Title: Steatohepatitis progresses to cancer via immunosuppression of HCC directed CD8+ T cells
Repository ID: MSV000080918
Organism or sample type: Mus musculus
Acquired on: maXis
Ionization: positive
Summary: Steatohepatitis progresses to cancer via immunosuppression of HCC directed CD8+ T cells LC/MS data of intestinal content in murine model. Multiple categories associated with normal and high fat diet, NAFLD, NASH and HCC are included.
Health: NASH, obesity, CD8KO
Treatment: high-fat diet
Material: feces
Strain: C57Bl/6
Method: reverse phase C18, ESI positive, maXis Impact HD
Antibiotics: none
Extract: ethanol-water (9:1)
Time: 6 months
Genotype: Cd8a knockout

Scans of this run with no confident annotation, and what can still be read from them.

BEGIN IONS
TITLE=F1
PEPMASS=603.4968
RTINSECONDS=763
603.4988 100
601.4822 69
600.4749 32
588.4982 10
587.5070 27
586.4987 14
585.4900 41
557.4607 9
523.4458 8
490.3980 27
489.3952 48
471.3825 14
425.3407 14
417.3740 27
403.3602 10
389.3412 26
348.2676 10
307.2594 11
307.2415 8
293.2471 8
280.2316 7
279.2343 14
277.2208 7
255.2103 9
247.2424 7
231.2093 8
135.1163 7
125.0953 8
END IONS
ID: Best ion formula, uncertain: C38H67O5+. This scan alone may not settle the call.

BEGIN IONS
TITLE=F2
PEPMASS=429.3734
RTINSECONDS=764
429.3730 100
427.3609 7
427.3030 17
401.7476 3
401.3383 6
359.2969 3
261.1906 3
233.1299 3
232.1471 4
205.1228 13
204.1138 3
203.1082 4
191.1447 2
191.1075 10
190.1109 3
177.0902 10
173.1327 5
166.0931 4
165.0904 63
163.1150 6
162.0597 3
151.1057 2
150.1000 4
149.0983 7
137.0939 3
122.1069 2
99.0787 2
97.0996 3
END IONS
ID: Composition C29H49O2+; not identified further. This scan alone may not settle the call. Confidence 0.95.

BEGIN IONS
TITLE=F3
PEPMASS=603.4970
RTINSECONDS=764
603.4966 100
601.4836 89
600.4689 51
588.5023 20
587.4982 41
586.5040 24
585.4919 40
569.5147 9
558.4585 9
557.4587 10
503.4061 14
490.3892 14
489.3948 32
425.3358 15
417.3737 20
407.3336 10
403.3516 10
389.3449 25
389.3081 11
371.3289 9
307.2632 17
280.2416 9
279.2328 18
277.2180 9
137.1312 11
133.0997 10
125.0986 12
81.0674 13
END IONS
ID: Peaks explained: 503.4061 C32H55O4+, 489.3948 C31H53O4+, 417.3737 C28H49O2+, 307.2632 C20H35O2+. Best ion formula, uncertain: C38H67O5+.

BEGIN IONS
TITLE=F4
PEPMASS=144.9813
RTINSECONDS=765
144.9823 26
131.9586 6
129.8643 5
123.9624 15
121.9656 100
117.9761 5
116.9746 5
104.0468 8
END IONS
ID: Reads as inorganic or metal-containing ion. Confidence 0.80.

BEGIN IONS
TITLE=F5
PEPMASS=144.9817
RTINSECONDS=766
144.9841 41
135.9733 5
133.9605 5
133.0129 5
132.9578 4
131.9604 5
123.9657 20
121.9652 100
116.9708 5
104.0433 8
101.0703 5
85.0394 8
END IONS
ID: Reads as inorganic or metal-containing ion. Confidence 0.80.

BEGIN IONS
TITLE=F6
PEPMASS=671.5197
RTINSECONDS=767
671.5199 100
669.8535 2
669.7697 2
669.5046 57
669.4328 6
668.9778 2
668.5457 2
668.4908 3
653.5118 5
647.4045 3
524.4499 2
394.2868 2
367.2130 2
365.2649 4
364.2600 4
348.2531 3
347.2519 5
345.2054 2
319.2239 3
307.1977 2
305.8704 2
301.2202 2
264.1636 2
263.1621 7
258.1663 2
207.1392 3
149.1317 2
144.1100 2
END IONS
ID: Tentative formulas, best first: C37H71N2O8+ (65% of fragment height). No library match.

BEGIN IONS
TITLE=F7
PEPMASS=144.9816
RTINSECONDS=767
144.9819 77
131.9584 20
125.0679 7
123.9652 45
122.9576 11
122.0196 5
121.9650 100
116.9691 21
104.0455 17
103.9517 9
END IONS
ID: Reads as inorganic or metal-containing ion. Confidence 0.80.

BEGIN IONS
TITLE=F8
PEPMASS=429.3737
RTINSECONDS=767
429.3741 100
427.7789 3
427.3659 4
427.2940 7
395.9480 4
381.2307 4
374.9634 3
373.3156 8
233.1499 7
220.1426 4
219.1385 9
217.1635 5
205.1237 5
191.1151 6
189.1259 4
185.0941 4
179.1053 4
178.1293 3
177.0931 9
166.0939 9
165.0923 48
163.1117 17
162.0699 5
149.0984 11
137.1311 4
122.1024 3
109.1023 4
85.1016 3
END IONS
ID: Composition C29H49O2+; not identified further.

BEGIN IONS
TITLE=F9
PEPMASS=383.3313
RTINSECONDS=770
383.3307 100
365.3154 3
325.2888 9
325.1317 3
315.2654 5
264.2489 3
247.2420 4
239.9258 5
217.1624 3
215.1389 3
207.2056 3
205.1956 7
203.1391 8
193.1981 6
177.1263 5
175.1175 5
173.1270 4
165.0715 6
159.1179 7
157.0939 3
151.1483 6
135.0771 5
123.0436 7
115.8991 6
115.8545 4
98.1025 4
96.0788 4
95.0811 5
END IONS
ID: Precursor loses C5H8 to 315.2654. Assigned ions: 325.2888 C24H37+, 205.1956 C15H25+. Best ion formula, uncertain: C27H43O+.

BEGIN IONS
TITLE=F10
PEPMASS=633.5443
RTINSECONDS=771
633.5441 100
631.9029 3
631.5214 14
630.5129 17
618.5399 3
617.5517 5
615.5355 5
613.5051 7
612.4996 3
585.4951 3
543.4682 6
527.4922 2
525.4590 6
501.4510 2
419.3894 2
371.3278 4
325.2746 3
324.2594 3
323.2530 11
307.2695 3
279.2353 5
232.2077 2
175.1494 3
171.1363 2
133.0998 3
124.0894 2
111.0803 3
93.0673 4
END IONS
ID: Best ion formula, uncertain: C40H73O5+.

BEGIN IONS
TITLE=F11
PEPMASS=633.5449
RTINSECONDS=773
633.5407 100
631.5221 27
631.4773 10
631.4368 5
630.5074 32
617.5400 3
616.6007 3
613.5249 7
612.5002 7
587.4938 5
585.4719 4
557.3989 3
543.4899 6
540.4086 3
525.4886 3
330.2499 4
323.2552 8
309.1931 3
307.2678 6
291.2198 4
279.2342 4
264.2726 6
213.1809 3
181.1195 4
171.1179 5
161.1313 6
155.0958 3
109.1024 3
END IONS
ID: Fragments with one fitting formula: 161.1313 C12H17+. Formula: undetermined. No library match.

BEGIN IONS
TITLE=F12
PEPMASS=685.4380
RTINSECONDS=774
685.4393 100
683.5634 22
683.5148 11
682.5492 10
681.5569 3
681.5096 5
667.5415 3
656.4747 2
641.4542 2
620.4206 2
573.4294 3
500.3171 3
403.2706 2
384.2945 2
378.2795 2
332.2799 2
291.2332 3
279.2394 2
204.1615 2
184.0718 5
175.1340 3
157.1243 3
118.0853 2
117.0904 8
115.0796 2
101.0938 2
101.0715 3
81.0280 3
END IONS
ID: Fragments with one fitting formula: 118.0853 C5H12NO2+, 101.0715 C4H9N2O+. Formula: undetermined. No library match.

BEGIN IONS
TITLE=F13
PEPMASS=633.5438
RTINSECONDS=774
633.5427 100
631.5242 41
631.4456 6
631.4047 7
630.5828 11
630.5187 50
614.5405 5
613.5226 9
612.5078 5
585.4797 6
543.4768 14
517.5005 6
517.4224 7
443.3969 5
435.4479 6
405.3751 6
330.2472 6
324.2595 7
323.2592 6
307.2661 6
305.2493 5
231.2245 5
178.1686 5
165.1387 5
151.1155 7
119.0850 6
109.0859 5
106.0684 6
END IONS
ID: Fragments with one fitting formula: 165.1387 C10H17N2+, 119.0850 C9H11+. Formula: undetermined. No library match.

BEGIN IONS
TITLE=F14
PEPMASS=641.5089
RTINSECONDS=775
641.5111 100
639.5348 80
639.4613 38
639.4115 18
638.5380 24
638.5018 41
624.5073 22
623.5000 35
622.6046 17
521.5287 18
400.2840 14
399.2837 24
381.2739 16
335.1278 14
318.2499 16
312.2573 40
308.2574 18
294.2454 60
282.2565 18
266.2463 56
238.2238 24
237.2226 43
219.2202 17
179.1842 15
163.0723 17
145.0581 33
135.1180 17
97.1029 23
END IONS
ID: Main product ions: 623.5000 C36H67N2O6+, 399.2837 C21H39N2O5+, 266.2463 C17H32NO+. Best ion formula, uncertain: C36H69N2O7+.

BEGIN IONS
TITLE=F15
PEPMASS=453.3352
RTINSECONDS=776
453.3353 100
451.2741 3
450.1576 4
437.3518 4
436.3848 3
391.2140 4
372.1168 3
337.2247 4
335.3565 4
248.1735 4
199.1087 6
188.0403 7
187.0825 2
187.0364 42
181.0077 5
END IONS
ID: Best ion formula, uncertain: C30H45O3+. This scan alone may not settle the call.

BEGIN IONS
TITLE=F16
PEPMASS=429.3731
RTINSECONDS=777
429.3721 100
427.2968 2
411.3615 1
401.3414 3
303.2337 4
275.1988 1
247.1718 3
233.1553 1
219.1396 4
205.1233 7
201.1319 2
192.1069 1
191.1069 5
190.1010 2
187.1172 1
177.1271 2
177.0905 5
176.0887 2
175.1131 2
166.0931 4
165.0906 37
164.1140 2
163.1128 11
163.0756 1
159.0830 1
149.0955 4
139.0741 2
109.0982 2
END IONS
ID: Composition C29H49O2+; not identified further. This scan alone may not settle the call. Confidence 0.97.
Ranked candidates for C29H48O2 [M+H]+: Cc1c(C)c2c(c(C)c1O)C=CC(C)(CCCC(C)CCCC(C)CCCC(C)C)O2 (0.24); C=C(C)C(CCC(C)CCCC(C)C)CCC1(C)CCc2c(C)c(O)c(C)c(C)c2O1 (0.04); not listed (0.72)

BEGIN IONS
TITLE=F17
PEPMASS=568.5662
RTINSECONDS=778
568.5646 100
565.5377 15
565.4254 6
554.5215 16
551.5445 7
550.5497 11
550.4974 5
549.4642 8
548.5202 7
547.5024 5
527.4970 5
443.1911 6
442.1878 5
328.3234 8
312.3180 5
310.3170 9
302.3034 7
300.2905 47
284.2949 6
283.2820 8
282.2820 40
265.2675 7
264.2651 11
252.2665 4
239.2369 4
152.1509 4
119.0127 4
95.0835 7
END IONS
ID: Best ion formula, uncertain: C36H74NO3+.

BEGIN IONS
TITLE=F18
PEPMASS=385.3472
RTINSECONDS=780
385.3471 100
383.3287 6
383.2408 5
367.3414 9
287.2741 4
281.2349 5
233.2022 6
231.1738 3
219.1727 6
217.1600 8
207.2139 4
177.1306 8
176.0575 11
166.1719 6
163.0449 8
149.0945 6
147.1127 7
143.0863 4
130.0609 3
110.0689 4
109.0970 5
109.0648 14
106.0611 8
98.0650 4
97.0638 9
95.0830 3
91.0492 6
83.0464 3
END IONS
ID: Best ion formula, uncertain: C27H45O+.

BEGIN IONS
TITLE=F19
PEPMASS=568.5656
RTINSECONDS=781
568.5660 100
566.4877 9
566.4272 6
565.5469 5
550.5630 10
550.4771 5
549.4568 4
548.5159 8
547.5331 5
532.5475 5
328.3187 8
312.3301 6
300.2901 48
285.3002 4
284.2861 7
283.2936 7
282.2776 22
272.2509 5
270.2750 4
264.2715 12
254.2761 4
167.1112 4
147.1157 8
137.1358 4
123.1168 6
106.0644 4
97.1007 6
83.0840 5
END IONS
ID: Best ion formula, uncertain: C36H74NO3+. Confidence 0.57.
